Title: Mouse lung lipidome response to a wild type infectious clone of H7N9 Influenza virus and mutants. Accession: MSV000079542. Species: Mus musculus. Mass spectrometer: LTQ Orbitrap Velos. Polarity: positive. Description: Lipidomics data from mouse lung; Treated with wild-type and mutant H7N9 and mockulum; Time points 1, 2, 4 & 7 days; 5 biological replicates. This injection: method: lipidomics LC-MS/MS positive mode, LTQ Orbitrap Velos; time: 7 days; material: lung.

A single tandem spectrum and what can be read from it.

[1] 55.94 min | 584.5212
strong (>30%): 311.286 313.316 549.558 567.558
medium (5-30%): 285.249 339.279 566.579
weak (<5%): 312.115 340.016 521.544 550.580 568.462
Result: Ion formula probably C35H70NO5+. Some main peaks are unassigned, so the spectrum may be mixed.
